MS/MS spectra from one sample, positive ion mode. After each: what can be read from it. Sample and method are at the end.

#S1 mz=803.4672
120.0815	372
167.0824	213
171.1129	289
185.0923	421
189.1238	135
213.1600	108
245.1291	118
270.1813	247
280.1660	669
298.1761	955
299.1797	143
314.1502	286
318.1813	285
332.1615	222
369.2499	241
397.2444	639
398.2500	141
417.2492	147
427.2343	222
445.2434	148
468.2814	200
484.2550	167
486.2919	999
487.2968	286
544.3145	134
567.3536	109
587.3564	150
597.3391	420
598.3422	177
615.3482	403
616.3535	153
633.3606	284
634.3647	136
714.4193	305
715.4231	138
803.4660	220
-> Low-mass fragments fit 171.1129 C8H15N2O2+, 167.0824 C8H11N2O2+, 120.0815 C8H10N+. No formula scored well. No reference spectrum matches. RT = 4.5 min

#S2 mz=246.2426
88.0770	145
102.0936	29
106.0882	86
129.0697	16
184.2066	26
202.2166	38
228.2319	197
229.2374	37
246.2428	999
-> Composition C14H32NO2+; not identified further. A better scan would help confirm this. RT = 4.9 min

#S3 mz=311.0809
92.0507	113	C6H6N+ (piece *c1ccc(N)cc1)
108.0451	323	C6H6NO+
154.0613	106	C6H8N3O2+ (piece *Nc1cc(OC)nc(OC)n1)
155.0685	52
156.0114	367	C6H6NO2S+ (piece *S(=O)(=O)c1ccc(N)cc1)
156.0768	999	C6H10N3O2+ (piece *Nc1cc(OC)nc(OC)n1)
157.0798	54
173.0586	74
218.0221	98
230.0797	44
245.1025	115
311.0808	198	C12H15N4O4S+ (precursor)
-> Likely Sulfadimethoxine, COc1cc(NS(=O)(=O)c2ccc(N)cc2)nc(OC)n1 (C12H14N4O4S, [M+H]+). (p = 0.79). RT = 4.8 min.
Possible structures for C12H14N4O4S [M+H]+ (probability): Sulfadimethoxine, COc1cc(NS(=O)(=O)c2ccc(N)cc2)nc(OC)n1 79%; sulphamoprine, COc1cc(OC)nc(NS(=O)(=O)c2ccc(N)cc2)n1 9%; Sulfadoxine, COc1ncnc(NS(=O)(=O)c2ccc(N)cc2)c1OC 5%; not listed 7%

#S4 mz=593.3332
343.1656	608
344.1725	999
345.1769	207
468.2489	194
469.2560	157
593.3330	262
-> Ion C33H45N4O6+, likely [M+H]+ of C33H44N4O6; structure open. RT = 4.6 min

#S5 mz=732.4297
86.0976	222	C5H12N+
120.0812	315	C8H10N+
157.0974	146	C7H13N2O2+
167.0812	447	C8H11N2O2+
185.0916	753	C6H11N5O2+•
185.1636	127
201.1239	249	C9H17N2O3+
213.0876	108	C9H13N2O4+
213.1604	116	C11H21N2O2+
219.1498	205	C13H19N2O+
229.1543	387
247.1437	338	C12H17N5O+•
252.1681	129	C8H22N5O4+
263.0889	245
270.1805	192	C11H22N6O2+•
280.1650	999	C12H20N6O2+•
281.1697	182
298.1759	960	C12H22N6O3+•
299.1798	182
318.1841	166
332.1605	136
369.2508	285	C18H33N4O4+
376.1709	114	C27H22NO+
397.2441	523	C18H37O9+
413.2161	212	C17H29N6O6+
415.2542	655
416.2562	167
431.2281	109	C21H35O9+
486.2912	762	C17H40N7O9+
487.2959	210
509.2043	183
526.3022	227	C27H44NO9+
544.3129	284	C28H42N5O6+
562.3208	203	C23H44N7O9+
643.3803	256
732.4271	115	C36H58N7O9+ (precursor)
-> Tentative composition C36H58N7O9+. (p = 0.69). RT = 4.5 min

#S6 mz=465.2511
86.0974	436	C5H12N+
102.0552	52	C4H8NO2+
103.0556	72
110.0723	102	C5H8N3+
120.0817	999	C8H10N+
121.0848	89
129.1023	106	C6H13N2O+
130.0650	75	C9H8N+
131.0809	57
132.1004	89
141.1008	86
143.0847	60
143.1195	52
146.0598	57	C9H8NO+
156.0809	56	C11H10N+
159.0932	291
173.1292	68	C8H17N2O2+
183.1467	76
184.0703	54
187.0814	71
188.0697	538	C9H8N4O+•
189.0705	52
201.1263	91
205.0983	401	C11H13N2O2+
215.1393	99	C10H19N2O3+
217.0805	61
217.1337	52	C13H17N2O+
229.1213	52
233.1649	292	C14H21N2O+
234.1768	67
240.1361	71
261.1546	56
272.1777	62
352.1656	63	C20H22N3O3+
446.2707	54
463.2278	53
-> Ion C26H33N4O4+, likely [M+H]+ of C26H32N4O4; structure open. (p = 0.96). RT = 4.6 min.
Possible structures for C26H32N4O4 [M+H]+ (probability): CC(C)CC(N)C(=O)NC(Cc1ccccc1)C(=O)NC(Cc1c[nH]c2ccccc12)C(=O)O 24%; CC(C)CC(NC(=O)C(N)Cc1ccccc1)C(=O)NC(Cc1c[nH]c2ccccc12)C(=O)O 14%; CCC(C)C(NC(=O)C(N)Cc1ccccc1)C(=O)NC(Cc1c[nH]c2ccccc12)C(=O)O 3%; not listed 59%

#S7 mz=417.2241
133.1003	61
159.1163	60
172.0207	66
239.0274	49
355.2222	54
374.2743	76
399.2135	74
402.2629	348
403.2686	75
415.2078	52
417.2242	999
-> Tentative composition C22H34NaO6+. A better scan would help confirm this. RT = 5.3 min

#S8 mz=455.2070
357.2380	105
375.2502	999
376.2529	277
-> Ion C21H36NaO7S+, likely [M+Na]+ of C21H36O7S; structure open. RT = 5.4 min

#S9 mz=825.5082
155.0820	67	C7H11N2O2+
199.1810	62	C11H23N2O+
227.1747	156
284.1238	396	C10H16N6O4+•
285.1282	60
369.2137	99
397.2085	317
398.2123	76
486.2560	999
487.2580	258
510.2928	59
599.3413	154	C27H47N6O9+
600.3432	45
623.3764	79	C30H51N6O8+
736.4601	58
-> Tentative composition C39H69N8O11+. (p = 0.76). RT = 4.5 min

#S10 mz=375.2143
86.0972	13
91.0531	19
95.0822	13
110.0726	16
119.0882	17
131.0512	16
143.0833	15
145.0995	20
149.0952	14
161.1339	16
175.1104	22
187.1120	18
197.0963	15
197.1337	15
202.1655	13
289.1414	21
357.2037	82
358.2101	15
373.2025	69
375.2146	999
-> Mass differences fit H2O to 357.2037. Low-mass fragments fit 86.0972 C5H12N+. No formula scored well. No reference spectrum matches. RT = 5.3 min

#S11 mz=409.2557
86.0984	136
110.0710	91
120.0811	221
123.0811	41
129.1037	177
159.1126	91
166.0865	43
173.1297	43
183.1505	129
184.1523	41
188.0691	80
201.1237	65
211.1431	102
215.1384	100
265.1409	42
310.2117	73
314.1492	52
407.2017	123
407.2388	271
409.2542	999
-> Low-mass fragments fit 123.0811 C8H11O+, 120.0811 C8H10N+. No formula scored well. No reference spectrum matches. RT = 4.6 min

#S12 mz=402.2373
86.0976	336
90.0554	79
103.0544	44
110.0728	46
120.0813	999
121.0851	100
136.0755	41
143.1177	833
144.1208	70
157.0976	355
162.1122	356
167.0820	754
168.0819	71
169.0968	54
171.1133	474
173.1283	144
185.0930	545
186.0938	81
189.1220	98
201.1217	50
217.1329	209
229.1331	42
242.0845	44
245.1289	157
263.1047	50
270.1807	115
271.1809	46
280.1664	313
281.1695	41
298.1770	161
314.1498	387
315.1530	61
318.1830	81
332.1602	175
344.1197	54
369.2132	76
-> Low-mass fragments fit 171.1133 C8H15N2O2+, 167.0820 C8H11N2O2+, 157.0976 C7H13N2O2+, 120.0813 C8H10N+, 90.0554 C3H8NO2+. No formula scored well. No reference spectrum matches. RT = 4.5 min

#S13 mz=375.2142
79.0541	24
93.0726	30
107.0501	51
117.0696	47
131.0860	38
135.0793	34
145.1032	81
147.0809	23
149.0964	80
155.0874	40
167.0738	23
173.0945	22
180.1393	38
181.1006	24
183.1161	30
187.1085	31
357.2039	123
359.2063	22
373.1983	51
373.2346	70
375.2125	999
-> Mass differences fit H2O to 357.2039. Low-mass fragments fit 149.0964 C10H13O+, 131.0860 C10H11+, 79.0541 C6H7+. No formula scored well. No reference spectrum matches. RT = 5.2 min

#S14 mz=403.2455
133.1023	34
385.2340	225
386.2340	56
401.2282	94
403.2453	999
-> Composition C22H36NaO5+; not identified further. RT = 5.5 min

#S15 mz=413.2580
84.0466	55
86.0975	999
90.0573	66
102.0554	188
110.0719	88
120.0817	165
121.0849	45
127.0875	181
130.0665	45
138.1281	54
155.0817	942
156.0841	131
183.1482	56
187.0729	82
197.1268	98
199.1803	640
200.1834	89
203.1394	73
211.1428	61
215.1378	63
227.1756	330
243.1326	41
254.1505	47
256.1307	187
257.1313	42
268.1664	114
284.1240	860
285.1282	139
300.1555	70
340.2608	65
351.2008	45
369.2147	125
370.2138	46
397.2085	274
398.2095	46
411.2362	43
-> Low-mass fragments fit 155.0817 C7H11N2O2+, 138.1281 C9H16N+, 127.0875 C6H11N2O+, 110.0719 C5H8N3+, 102.0554 C4H8NO2+. No formula scored well. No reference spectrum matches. RT = 4.5 min

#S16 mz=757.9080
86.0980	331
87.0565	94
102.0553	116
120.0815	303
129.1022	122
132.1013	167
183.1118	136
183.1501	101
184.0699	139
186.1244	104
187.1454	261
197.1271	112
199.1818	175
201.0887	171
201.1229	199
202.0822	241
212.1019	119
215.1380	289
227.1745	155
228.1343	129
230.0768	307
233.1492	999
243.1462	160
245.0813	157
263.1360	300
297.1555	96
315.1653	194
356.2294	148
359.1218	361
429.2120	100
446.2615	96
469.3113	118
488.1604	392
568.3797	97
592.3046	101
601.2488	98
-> Low-mass fragments fit 129.1022 C6H13N2O+, 120.0815 C8H10N+, 102.0553 C4H8NO2+. No formula scored well. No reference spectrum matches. RT = 4.7 min

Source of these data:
Species: Kyphosus hawaiiensis
Instrument: maXis
Preparation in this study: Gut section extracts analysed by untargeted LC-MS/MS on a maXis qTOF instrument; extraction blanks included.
Run details: treatment: wild diet; material: gut (foregut or midgut); setting: wild-caught
Study: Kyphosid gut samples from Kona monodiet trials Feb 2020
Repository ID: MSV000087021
